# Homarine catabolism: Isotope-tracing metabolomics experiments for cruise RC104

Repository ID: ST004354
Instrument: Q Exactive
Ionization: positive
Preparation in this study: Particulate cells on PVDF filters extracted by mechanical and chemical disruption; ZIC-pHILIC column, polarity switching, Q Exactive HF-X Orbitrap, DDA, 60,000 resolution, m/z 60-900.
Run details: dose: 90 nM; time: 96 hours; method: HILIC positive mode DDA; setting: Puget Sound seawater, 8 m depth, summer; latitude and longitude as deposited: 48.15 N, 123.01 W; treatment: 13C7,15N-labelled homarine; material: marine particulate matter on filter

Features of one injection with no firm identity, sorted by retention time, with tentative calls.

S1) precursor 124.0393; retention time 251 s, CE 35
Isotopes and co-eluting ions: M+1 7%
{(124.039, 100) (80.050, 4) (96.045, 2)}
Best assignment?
Tentatively nicotinic acid, O=C(O)c1cccnc1 (C6H5NO2, [M+H]+).
Possible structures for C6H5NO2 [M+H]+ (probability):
- 0.65 nicotinic acid, O=C(O)c1cccnc1
- 0.18 Isonicotinic acid, O=C(O)c1ccncc1
- 0.17 other

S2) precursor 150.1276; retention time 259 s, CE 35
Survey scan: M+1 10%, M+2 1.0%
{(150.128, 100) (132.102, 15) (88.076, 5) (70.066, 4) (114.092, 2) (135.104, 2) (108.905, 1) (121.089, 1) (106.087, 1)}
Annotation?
Ion formula C10H16N+; adduct and structure open.

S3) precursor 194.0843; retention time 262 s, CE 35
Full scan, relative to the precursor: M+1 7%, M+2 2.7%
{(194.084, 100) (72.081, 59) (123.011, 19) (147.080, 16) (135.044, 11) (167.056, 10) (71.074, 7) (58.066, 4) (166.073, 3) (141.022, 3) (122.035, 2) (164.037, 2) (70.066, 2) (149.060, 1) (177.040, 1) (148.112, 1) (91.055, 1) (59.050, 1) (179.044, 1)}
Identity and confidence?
Best ion formula, uncertain: C7H16NO3S+.

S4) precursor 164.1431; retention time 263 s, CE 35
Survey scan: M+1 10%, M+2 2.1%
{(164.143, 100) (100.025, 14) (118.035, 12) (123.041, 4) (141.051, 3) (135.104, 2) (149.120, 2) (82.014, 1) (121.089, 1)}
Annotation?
Best ion formula, uncertain: C11H18N+.

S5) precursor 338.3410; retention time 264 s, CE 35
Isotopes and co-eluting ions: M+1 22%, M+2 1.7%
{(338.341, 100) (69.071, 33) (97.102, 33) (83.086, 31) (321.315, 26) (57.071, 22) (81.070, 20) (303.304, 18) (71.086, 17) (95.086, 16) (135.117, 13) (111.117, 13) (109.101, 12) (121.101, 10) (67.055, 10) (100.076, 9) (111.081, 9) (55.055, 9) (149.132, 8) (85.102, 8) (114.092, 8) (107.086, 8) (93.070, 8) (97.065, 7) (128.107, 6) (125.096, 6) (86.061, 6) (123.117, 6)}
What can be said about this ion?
Likely formula C22H43NO ([M+H]+, ion C22H44NO+). Likely class: Fatty Acyls.

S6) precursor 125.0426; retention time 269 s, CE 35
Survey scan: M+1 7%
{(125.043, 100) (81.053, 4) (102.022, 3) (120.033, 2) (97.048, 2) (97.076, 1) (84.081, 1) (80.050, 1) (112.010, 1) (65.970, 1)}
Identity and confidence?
Ion formula C6H6NO2+; adduct and structure open. What was isolated is the M+1 isotope of that ion.

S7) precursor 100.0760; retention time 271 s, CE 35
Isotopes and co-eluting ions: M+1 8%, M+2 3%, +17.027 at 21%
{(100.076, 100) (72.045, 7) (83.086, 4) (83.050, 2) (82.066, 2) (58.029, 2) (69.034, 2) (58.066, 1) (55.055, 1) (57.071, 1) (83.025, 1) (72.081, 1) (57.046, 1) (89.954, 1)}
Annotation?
Likely formula C5H9NO ([M+H]+, ion C5H10NO+).
Possible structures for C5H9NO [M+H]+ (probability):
- 0.17 Butyl isocyanate, CCCCN=C=O
- 0.07 4-ethylazetidin-2-one, CCC1CC(=O)N1
- 0.76 other

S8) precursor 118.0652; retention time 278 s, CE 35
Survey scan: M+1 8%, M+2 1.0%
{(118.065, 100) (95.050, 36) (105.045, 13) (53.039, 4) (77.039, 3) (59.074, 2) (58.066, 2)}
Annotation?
Best ion formula, uncertain: C8H8N+.

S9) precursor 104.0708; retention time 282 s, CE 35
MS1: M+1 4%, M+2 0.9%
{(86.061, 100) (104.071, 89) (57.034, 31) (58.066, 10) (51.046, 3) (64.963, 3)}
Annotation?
Likely 3-aminoisobutanoic acid, CC(CN)C(=O)O (C4H9NO2, [M+H]+).
Possible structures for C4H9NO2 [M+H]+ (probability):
- 0.80 3-aminoisobutanoic acid, CC(CN)C(=O)O
- 0.20 other

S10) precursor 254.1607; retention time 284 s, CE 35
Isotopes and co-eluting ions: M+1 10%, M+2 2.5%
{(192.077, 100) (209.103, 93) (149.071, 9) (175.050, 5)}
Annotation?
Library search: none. No confident formula. Mass differences fit C2H7N to 209.103. By mass alone: 149.071 C8H9N2O+.

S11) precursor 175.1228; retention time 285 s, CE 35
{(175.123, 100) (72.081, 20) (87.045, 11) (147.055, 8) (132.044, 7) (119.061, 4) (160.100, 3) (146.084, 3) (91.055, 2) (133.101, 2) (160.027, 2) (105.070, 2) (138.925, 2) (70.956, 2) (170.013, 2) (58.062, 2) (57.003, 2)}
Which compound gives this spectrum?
Best ion formula, uncertain: C11H15N2+. The spectrum may be mixed.

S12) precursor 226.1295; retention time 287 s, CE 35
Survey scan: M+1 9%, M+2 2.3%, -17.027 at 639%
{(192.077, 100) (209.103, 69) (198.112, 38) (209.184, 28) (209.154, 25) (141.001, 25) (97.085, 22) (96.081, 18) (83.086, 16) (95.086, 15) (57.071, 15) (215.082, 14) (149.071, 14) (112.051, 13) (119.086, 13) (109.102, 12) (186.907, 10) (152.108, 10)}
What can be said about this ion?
Ion formula C9H16N5O2+; adduct and structure open. Another ion of the same compound would help confirm this.

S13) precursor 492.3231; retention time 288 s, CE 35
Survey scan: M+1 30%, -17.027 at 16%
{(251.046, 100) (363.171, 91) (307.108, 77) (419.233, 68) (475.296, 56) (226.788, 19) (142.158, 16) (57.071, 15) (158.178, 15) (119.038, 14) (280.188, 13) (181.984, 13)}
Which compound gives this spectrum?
Likely formula C28H43O4P ([M+NH4]+, ion C28H47NO4P+).

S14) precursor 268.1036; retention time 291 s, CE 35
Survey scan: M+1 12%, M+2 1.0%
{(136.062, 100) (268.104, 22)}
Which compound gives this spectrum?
Ion formula C10H14N5O4+; adduct and structure open. This scan alone may not settle the call.
Possible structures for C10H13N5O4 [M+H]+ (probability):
- 0.11 2-(hydroxymethyl)-5-(2-imino-1H-purin-9-yl)oxolane-3,4-diol, N=c1nc2c(c[nH]1)ncn2C1OC(CO)C(O)C1O
- 0.06 Adenosine, Nc1ncnc2c1ncn2C1OC(CO)C(O)C1O
- 0.06 2-(6-aminopurin-9-yl)-5-methoxyoxolane-3,4-diol, COC1OC(n2cnc3c(N)ncnc32)C(O)C1O
- 0.03 Nc1nncc2c1ncn2C1OC(CO)C(O)C1O
- 0.74 other

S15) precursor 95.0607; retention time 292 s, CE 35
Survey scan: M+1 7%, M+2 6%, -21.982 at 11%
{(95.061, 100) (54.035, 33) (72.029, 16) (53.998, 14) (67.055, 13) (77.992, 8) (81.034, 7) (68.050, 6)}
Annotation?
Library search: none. No confident formula. Mass differences fit HCN to 68.050. By mass alone: 68.050 C4H6N+.

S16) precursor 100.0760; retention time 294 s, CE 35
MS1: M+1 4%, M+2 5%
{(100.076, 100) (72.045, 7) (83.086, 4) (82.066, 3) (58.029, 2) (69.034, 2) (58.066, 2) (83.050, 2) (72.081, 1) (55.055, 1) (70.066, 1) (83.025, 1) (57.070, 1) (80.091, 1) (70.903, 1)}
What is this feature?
Likely formula C5H9NO ([M+H]+, ion C5H10NO+).
Possible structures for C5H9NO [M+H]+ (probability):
- 0.17 Butyl isocyanate, CCCCN=C=O
- 0.07 4-ethylazetidin-2-one, CCC1CC(=O)N1
- 0.76 other

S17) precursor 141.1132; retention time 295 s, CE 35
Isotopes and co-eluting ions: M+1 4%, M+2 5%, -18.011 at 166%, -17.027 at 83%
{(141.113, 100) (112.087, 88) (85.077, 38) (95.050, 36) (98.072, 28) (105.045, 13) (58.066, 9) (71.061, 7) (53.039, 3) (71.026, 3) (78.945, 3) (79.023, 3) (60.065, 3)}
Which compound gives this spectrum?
Tentatively Methenamine, C1N2CN3CN1CN(C2)C3 (C6H12N4, [M+H]+). Likely class: Diazinanes.
Possible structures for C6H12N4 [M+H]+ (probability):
- 0.62 Methenamine, C1N2CN3CN1CN(C2)C3
- 0.16 1,3,5,7-tetrazatricyclo[5.1.1.13,5]decane, C1N2CN1CN1CN(C1)C2
- 0.04 1,2,3,4,5,6,7,8-octahydropyrazino[2,3-b]pyrazine, C1CNC2=C(N1)NCCN2
- 0.18 other

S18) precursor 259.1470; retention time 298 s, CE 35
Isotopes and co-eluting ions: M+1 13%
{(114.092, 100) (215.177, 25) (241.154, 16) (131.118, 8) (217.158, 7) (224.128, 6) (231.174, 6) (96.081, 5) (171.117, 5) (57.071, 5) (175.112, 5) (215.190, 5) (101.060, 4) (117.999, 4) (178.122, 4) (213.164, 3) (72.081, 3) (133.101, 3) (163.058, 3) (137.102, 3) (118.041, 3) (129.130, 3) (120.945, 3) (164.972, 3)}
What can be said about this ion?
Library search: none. Tentative formulas, best first: C12H23N2O2S+, score 0.30. By mass alone: 171.117 C13H15+, 131.118 C6H15N2O+, 114.092 C6H12NO+, 96.081 C6H10N+.

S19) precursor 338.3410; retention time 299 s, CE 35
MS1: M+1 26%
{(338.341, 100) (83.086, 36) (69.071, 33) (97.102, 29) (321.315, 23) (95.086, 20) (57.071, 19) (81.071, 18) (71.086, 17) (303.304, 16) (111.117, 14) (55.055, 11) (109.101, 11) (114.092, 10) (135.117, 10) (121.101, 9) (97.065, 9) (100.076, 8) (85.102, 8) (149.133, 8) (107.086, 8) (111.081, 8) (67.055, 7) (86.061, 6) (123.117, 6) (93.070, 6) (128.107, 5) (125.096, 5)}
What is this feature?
Likely formula C22H43NO ([M+H]+, ion C22H44NO+). Likely class: Fatty Acyls.
